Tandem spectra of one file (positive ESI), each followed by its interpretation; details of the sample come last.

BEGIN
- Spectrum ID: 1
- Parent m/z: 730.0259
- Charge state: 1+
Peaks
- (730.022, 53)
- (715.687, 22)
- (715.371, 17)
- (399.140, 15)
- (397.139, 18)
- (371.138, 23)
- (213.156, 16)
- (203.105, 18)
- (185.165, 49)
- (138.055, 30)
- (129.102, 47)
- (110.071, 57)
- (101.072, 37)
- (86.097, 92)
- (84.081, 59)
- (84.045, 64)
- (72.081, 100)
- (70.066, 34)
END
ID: By mass alone: 138.055 C7H8NO2+, 129.102 C6H13N2O+, 110.071 C5H8N3+, 101.072 C4H9N2O+, 86.097 C5H12N+, 84.081 C5H10N+, 84.045 C4H6NO+, 72.081 C4H10N+, 70.066 C4H8N+. Commonly read as 110.071 (histidine immonium), 86.097 (leucine or isoleucine immonium), 84.081 (lysine or pipecolate immonium), though other structures fit. Formula: undetermined. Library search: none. The spectrum may be mixed. Retention 349 s. Energy setting: 32.

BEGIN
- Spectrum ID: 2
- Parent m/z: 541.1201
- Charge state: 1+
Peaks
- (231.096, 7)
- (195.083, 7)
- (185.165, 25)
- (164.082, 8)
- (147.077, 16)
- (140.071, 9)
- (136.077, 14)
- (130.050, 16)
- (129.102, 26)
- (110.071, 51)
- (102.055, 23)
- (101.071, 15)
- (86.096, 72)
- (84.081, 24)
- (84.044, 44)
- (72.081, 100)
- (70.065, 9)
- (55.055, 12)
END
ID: By mass alone: 147.077 C5H11N2O3+, 140.071 C7H10NO2+, 130.050 C5H8NO3+, 129.102 C6H13N2O+, 110.071 C5H8N3+, 102.055 C4H8NO2+, 101.071 C4H9N2O+, 86.096 C5H12N+, 84.081 C5H10N+, 84.044 C4H6NO+, 72.081 C4H10N+, 70.065 C4H8N+, 55.055 C4H7+. Commonly read as 110.071 (histidine immonium), 86.096 (leucine or isoleucine immonium), 84.081 (lysine or pipecolate immonium), though other structures fit. Formula: undetermined. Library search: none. Retention 349 s. Energy setting: 32.

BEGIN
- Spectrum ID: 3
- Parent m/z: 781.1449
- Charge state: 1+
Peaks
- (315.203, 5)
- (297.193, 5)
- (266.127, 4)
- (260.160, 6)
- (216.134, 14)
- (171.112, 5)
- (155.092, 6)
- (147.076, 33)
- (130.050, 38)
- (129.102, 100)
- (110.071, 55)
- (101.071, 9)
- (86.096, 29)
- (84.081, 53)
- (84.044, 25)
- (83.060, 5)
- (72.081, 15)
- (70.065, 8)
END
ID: By mass alone: 147.076 C5H11N2O3+, 130.050 C5H8NO3+, 129.102 C6H13N2O+, 110.071 C5H8N3+, 101.071 C4H9N2O+, 86.096 C5H12N+, 84.081 C5H10N+, 84.044 C4H6NO+, 72.081 C4H10N+, 70.065 C4H8N+. Commonly read as 110.071 (histidine immonium), 86.096 (leucine or isoleucine immonium), 84.081 (lysine or pipecolate immonium), though other structures fit. Formula: undetermined. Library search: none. Retention 350 s. Energy setting: 32.

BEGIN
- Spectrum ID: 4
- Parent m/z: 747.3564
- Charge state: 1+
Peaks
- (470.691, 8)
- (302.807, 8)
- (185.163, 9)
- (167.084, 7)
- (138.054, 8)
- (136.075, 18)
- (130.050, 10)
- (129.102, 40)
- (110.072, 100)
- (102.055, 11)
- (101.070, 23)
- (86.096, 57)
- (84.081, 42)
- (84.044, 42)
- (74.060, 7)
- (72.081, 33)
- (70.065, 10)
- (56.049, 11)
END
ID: By mass alone: 130.050 C5H8NO3+, 129.102 C6H13N2O+, 110.072 C5H8N3+, 102.055 C4H8NO2+, 86.096 C5H12N+, 84.081 C5H10N+, 84.044 C4H6NO+, 74.060 C3H8NO+, 72.081 C4H10N+, 70.065 C4H8N+, 56.049 C3H6N+. Commonly read as 110.072 (histidine immonium), 86.096 (leucine or isoleucine immonium), 84.081 (lysine or pipecolate immonium), though other structures fit. Formula: undetermined. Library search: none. The spectrum may be mixed. Retention 350 s. Energy setting: 32.

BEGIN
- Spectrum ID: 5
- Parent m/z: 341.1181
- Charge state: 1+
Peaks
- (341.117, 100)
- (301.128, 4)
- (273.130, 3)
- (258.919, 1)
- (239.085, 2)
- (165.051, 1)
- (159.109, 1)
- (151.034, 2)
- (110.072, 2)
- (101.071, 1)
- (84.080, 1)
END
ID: By mass alone: 110.072 C5H8N3+, 101.071 C4H9N2O+. Commonly read as 110.072 (histidine immonium), though other structures fit. Formula: undetermined. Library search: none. Retention 351 s. Energy setting: 32.

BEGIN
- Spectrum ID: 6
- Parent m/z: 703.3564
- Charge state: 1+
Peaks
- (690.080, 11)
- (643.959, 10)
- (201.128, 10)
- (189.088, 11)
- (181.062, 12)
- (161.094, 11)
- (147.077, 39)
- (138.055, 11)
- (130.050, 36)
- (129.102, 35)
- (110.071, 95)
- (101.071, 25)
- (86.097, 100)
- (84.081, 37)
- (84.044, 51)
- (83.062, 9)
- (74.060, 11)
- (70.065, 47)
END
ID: By mass alone: 147.077 C5H11N2O3+, 138.055 C7H8NO2+, 130.050 C5H8NO3+, 129.102 C6H13N2O+, 110.071 C5H8N3+, 101.071 C4H9N2O+, 86.097 C5H12N+, 84.081 C5H10N+, 84.044 C4H6NO+, 74.060 C3H8NO+, 70.065 C4H8N+. Commonly read as 110.071 (histidine immonium), 86.097 (leucine or isoleucine immonium), 84.081 (lysine or pipecolate immonium), though other structures fit. Formula: undetermined. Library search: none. Retention 353 s. Energy setting: 32.

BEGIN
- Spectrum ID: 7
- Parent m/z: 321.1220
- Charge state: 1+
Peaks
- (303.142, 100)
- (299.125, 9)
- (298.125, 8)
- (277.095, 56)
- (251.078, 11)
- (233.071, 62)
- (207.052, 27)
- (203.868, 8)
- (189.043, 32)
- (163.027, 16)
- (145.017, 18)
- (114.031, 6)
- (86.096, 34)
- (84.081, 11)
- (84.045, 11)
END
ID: By mass alone: 86.096 C5H12N+, 84.081 C5H10N+, 84.045 C4H6NO+. Commonly read as 86.096 (leucine or isoleucine immonium), though other structures fit. Formula: undetermined. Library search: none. The spectrum may be mixed. Retention 354 s. Energy setting: 32.

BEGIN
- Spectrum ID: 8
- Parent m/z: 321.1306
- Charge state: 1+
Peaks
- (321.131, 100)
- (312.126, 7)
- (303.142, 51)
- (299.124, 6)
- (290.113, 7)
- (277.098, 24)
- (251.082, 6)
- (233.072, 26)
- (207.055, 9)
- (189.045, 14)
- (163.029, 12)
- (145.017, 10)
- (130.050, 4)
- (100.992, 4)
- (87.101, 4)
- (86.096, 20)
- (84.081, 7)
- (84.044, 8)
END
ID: By mass alone: 130.050 C5H8NO3+, 86.096 C5H12N+, 84.081 C5H10N+, 84.044 C4H6NO+. Commonly read as 86.096 (leucine or isoleucine immonium), 84.044 (glutamate or glutamine fragment), though other structures fit. Formula: undetermined. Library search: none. The spectrum may be mixed. Retention 355 s. Energy setting: 32.

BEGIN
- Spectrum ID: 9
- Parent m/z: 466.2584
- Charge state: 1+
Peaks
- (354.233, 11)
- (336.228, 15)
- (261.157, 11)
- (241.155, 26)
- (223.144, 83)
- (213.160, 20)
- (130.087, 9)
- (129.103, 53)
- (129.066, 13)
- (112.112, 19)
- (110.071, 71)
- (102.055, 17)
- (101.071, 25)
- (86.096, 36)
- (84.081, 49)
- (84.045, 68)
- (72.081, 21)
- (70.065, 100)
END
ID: By mass alone: 130.087 C6H12NO2+, 129.103 C6H13N2O+, 129.066 C5H9N2O2+, 112.112 C7H14N+, 110.071 C5H8N3+, 102.055 C4H8NO2+, 101.071 C4H9N2O+, 86.096 C5H12N+, 84.081 C5H10N+, 84.045 C4H6NO+, 72.081 C4H10N+, 70.065 C4H8N+. Commonly read as 110.071 (histidine immonium), 86.096 (leucine or isoleucine immonium), 84.081 (lysine or pipecolate immonium), though other structures fit. Formula: undetermined. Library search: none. Retention 355 s. Energy setting: 32.

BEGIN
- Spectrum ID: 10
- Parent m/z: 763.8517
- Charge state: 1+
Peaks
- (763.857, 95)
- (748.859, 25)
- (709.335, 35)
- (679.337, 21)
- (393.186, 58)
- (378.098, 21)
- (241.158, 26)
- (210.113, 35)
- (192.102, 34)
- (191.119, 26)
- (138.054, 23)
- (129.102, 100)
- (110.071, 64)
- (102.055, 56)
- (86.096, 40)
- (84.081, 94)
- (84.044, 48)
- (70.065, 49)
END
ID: By mass alone: 129.102 C6H13N2O+, 110.071 C5H8N3+, 102.055 C4H8NO2+, 86.096 C5H12N+, 84.081 C5H10N+, 84.044 C4H6NO+, 70.065 C4H8N+. Commonly read as 110.071 (histidine immonium), 86.096 (leucine or isoleucine immonium), 84.081 (lysine or pipecolate immonium), though other structures fit. Formula: undetermined. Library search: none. Retention 356 s. Energy setting: 32.

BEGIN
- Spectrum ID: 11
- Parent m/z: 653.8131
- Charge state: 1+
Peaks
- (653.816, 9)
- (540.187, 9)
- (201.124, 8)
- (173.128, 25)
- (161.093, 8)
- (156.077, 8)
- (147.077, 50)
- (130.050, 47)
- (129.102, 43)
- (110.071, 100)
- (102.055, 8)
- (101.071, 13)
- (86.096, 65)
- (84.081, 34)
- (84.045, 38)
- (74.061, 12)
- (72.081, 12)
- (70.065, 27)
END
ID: By mass alone: 156.077 C6H10N3O2+, 147.077 C5H11N2O3+, 130.050 C5H8NO3+, 129.102 C6H13N2O+, 110.071 C5H8N3+, 102.055 C4H8NO2+, 101.071 C4H9N2O+, 86.096 C5H12N+, 84.081 C5H10N+, 84.045 C4H6NO+, 72.081 C4H10N+, 70.065 C4H8N+. Commonly read as 110.071 (histidine immonium), 86.096 (leucine or isoleucine immonium), 84.081 (lysine or pipecolate immonium), though other structures fit. Formula: undetermined. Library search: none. The spectrum may be mixed. Retention 356 s. Energy setting: 32.

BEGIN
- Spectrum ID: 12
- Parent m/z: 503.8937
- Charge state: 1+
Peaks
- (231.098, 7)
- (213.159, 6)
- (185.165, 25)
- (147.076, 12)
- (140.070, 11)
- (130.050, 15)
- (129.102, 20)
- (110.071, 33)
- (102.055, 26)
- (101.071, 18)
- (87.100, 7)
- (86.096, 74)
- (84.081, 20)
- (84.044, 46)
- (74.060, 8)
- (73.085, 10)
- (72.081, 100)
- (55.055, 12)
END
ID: By mass alone: 147.076 C5H11N2O3+, 130.050 C5H8NO3+, 129.102 C6H13N2O+, 110.071 C5H8N3+, 102.055 C4H8NO2+, 101.071 C4H9N2O+, 86.096 C5H12N+, 84.081 C5H10N+, 84.044 C4H6NO+, 74.060 C3H8NO+, 72.081 C4H10N+, 55.055 C4H7+. Commonly read as 110.071 (histidine immonium), 86.096 (leucine or isoleucine immonium), 84.081 (lysine or pipecolate immonium), though other structures fit. Formula: undetermined. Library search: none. The spectrum may be mixed. Retention 358 s. Energy setting: 32.

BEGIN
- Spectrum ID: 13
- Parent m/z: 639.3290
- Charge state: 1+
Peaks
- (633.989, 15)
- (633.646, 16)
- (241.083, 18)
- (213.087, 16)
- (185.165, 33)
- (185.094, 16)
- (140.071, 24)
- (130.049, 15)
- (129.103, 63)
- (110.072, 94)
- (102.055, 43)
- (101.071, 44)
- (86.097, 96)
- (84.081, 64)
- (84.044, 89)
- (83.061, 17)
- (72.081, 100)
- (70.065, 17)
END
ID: By mass alone: 140.071 C7H10NO2+, 129.103 C6H13N2O+, 110.072 C5H8N3+, 102.055 C4H8NO2+, 101.071 C4H9N2O+, 86.097 C5H12N+, 84.081 C5H10N+, 84.044 C4H6NO+, 83.061 C4H7N2+, 72.081 C4H10N+, 70.065 C4H8N+. Commonly read as 110.072 (histidine immonium), 86.097 (leucine or isoleucine immonium), 84.081 (lysine or pipecolate immonium), though other structures fit. Formula: undetermined. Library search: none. Retention 358 s. Energy setting: 32.

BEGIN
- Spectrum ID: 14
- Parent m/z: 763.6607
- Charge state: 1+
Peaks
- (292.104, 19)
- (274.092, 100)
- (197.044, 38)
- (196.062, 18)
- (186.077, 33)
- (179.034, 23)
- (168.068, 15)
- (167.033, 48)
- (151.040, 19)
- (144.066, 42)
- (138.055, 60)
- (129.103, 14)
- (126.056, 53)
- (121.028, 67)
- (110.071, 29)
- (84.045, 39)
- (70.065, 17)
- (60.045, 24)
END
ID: By mass alone: 144.066 C6H10NO3+, 138.055 C7H8NO2+, 129.103 C6H13N2O+, 126.056 C6H8NO2+, 110.071 C5H8N3+, 84.045 C4H6NO+, 70.065 C4H8N+, 60.045 C2H6NO+. Commonly read as 110.071 (histidine immonium), 84.045 (glutamate or glutamine fragment), 70.065 (proline immonium), though other structures fit. Formula: undetermined. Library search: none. Retention 359 s. Energy setting: 32.

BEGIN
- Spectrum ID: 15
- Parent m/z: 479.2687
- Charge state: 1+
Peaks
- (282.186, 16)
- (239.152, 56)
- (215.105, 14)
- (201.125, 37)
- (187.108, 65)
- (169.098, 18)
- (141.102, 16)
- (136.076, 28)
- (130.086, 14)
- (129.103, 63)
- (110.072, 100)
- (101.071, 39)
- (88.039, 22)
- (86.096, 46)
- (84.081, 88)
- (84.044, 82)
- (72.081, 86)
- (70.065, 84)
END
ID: By mass alone: 169.098 C8H13N2O2+, 141.102 C7H13N2O+, 136.076 C8H10NO+, 130.086 C6H12NO2+, 110.072 C5H8N3+, 101.071 C4H9N2O+, 88.039 C3H6NO2+, 86.096 C5H12N+, 84.081 C5H10N+, 84.044 C4H6NO+, 72.081 C4H10N+, 70.065 C4H8N+. Commonly read as 136.076 (tyrosine immonium), 110.072 (histidine immonium), 86.096 (leucine or isoleucine immonium), though other structures fit. Formula: undetermined. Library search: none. Retention 359 s. Energy setting: 32.

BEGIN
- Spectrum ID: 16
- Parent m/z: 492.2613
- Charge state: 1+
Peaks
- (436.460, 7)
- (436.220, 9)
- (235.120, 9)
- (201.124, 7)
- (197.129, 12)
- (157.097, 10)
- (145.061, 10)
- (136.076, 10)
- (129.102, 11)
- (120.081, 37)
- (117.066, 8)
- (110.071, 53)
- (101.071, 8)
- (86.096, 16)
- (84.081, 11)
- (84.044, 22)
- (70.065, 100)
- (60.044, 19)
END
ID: By mass alone: 157.097 C7H13N2O2+, 145.061 C5H9N2O3+, 136.076 C8H10NO+, 129.102 C6H13N2O+, 120.081 C8H10N+, 117.066 C4H9N2O2+, 110.071 C5H8N3+, 101.071 C4H9N2O+, 86.096 C5H12N+, 84.081 C5H10N+, 84.044 C4H6NO+, 70.065 C4H8N+, 60.044 C2H6NO+. Commonly read as 120.081 (phenylalanine immonium), 110.071 (histidine immonium), 86.096 (leucine or isoleucine immonium), though other structures fit. Formula: undetermined. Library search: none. The spectrum may be mixed. Retention 359 s. Energy setting: 32.

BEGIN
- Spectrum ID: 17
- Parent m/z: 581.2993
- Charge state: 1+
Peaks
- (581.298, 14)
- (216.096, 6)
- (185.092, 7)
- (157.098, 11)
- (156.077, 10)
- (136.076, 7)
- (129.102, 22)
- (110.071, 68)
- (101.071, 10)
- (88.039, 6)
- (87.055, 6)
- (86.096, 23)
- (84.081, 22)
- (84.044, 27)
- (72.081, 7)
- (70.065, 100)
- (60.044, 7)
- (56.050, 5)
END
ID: Candidate ion formulas, none certain: C29H38FN8O4+ (95% of fragment height). If right, neutral C29H37FN8O4, [M+H]+. Assuming C29H38FN8O4+: fragment formulas: 185.092 C8H13N2O3+, 157.098 C7H13N2O2+, 156.077 C6H10N3O2+, 129.102 C6H13N2O+, 110.071 C5H8N3+, 101.071 C4H9N2O+, 88.039 C3H6NO2+, 87.055 C3H7N2O+, 86.096 C5H12N+, 84.081 C5H10N+, 84.044 C4H6NO+, 72.081 C4H10N+, 70.065 C4H8N+, 60.044 C2H6NO+, 56.050 C3H6N+. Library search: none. The spectrum may be mixed. Retention 359 s. Energy setting: 32.

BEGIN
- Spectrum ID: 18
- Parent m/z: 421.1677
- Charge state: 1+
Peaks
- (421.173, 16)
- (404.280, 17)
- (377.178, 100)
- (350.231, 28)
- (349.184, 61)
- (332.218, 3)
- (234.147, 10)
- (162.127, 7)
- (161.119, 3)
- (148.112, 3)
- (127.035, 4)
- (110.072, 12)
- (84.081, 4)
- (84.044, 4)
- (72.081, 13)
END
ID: Neutral losses: CO2 to 377.178. Candidate ion formulas, none certain: C14H25N6O9+ (70% of fragment height). If right, neutral C14H24N6O9, [M+H]+. Assuming C14H25N6O9+: main product ions: 377.178 C13H25N6O7+, 349.184 C12H25N6O6+, 110.072 C5H8N3+, 72.081 C4H10N+. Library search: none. Retention 360 s. Energy setting: 32.

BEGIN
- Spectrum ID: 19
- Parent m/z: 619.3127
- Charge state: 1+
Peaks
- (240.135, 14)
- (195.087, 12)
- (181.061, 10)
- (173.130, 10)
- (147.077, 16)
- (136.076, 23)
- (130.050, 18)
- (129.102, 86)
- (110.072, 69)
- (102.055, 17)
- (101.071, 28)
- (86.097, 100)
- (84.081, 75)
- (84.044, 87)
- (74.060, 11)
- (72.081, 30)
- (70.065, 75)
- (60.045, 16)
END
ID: By mass alone: 136.076 C8H10NO+, 130.050 C5H8NO3+, 129.102 C6H13N2O+, 110.072 C5H8N3+, 102.055 C4H8NO2+, 101.071 C4H9N2O+, 86.097 C5H12N+, 84.081 C5H10N+, 84.044 C4H6NO+, 74.060 C3H8NO+, 72.081 C4H10N+, 70.065 C4H8N+, 60.045 C2H6NO+. Commonly read as 136.076 (tyrosine immonium), 110.072 (histidine immonium), 86.097 (leucine or isoleucine immonium), though other structures fit. Formula: undetermined. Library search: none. The spectrum may be mixed. Retention 362 s. Energy setting: 32.

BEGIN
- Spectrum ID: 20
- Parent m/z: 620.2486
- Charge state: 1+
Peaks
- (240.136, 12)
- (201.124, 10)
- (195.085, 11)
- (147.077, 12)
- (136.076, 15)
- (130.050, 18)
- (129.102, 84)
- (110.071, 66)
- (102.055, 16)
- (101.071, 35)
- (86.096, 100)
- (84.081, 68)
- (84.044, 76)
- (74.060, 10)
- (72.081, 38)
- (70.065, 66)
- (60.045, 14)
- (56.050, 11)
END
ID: By mass alone: 147.077 C5H11N2O3+, 136.076 C8H10NO+, 130.050 C5H8NO3+, 129.102 C6H13N2O+, 110.071 C5H8N3+, 102.055 C4H8NO2+, 101.071 C4H9N2O+, 86.096 C5H12N+, 84.081 C5H10N+, 84.044 C4H6NO+, 74.060 C3H8NO+, 72.081 C4H10N+, 70.065 C4H8N+, 60.045 C2H6NO+, 56.050 C3H6N+. Commonly read as 136.076 (tyrosine immonium), 110.071 (histidine immonium), 86.096 (leucine or isoleucine immonium), though other structures fit. Formula: undetermined. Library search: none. The spectrum may be mixed. Retention 362 s. Energy setting: 32.

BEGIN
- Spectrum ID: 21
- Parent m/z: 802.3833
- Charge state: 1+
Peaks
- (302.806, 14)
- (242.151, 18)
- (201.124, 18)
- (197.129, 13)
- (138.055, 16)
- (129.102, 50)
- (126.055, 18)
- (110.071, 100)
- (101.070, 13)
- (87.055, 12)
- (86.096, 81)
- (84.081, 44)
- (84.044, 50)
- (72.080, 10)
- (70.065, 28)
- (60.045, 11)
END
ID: By mass alone: 138.055 C7H8NO2+, 129.102 C6H13N2O+, 126.055 C6H8NO2+, 110.071 C5H8N3+, 101.070 C4H9N2O+, 86.096 C5H12N+, 84.081 C5H10N+, 84.044 C4H6NO+, 72.080 C4H10N+, 70.065 C4H8N+, 60.045 C2H6NO+. Commonly read as 110.071 (histidine immonium), 86.096 (leucine or isoleucine immonium), 84.081 (lysine or pipecolate immonium), though other structures fit. Formula: undetermined. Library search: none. Retention 362 s. Energy setting: 32.

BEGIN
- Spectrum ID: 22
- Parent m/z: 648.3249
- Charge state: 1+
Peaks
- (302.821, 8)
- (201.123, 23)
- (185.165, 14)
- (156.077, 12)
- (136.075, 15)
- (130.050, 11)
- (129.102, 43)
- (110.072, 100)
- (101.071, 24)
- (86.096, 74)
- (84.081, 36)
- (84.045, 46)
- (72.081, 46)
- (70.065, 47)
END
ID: By mass alone: 156.077 C6H10N3O2+, 136.075 C8H10NO+, 130.050 C5H8NO3+, 110.072 C5H8N3+, 101.071 C4H9N2O+, 86.096 C5H12N+, 84.081 C5H10N+, 84.045 C4H6NO+, 72.081 C4H10N+, 70.065 C4H8N+. Commonly read as 110.072 (histidine immonium), 86.096 (leucine or isoleucine immonium), 84.081 (lysine or pipecolate immonium), though other structures fit. Formula: undetermined. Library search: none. Retention 362 s. Energy setting: 32.

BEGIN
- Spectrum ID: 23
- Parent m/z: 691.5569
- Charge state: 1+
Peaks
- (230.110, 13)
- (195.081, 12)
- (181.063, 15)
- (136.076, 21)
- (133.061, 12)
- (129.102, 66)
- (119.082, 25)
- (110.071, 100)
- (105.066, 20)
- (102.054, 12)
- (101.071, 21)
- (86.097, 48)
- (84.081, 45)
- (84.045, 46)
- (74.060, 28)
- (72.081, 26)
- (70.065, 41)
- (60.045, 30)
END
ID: By mass alone: 136.076 C8H10NO+, 129.102 C6H13N2O+, 119.082 C4H11N2O2+, 110.071 C5H8N3+, 105.066 C3H9N2O2+, 102.054 C4H8NO2+, 101.071 C4H9N2O+, 86.097 C5H12N+, 84.081 C5H10N+, 84.045 C4H6NO+, 74.060 C3H8NO+, 72.081 C4H10N+, 70.065 C4H8N+, 60.045 C2H6NO+. Commonly read as 136.076 (tyrosine immonium), 110.071 (histidine immonium), 86.097 (leucine or isoleucine immonium), though other structures fit. Formula: undetermined. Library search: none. The spectrum may be mixed. Retention 362 s. Energy setting: 32.

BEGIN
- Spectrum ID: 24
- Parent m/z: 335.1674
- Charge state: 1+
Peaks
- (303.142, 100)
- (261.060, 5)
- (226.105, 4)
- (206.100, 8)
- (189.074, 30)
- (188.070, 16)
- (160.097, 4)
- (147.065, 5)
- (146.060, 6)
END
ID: Neutral losses: CH4O to 303.142. Candidate ion formulas, none certain: C19H27O3S+ (46% of fragment height). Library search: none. The spectrum may be mixed. Retention 365 s. Energy setting: 32.

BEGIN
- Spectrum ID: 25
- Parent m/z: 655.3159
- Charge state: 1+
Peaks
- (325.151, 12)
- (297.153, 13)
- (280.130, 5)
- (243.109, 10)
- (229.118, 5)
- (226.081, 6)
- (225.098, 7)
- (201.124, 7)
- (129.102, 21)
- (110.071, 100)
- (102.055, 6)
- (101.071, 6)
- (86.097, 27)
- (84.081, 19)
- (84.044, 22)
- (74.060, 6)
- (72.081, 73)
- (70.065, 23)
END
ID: By mass alone: 129.102 C6H13N2O+, 110.071 C5H8N3+, 102.055 C4H8NO2+, 101.071 C4H9N2O+, 86.097 C5H12N+, 84.081 C5H10N+, 84.044 C4H6NO+, 74.060 C3H8NO+, 72.081 C4H10N+, 70.065 C4H8N+. Commonly read as 110.071 (histidine immonium), 86.097 (leucine or isoleucine immonium), 84.081 (lysine or pipecolate immonium), though other structures fit. Formula: undetermined. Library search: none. The spectrum may be mixed. Retention 366 s. Energy setting: 32.

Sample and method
Acquired on: Thermo Q Exactive HF-X Orbitrap
Run type: pooled QC
Sample metadata: material: Seminal plasma; chromatography: Reversed phase; Acquity UPLC HSS T3 C18 (100 x 2.1mm, 1.8um)
Project: Sperm Environmental Epigenetics and Development Study (SEEDS)
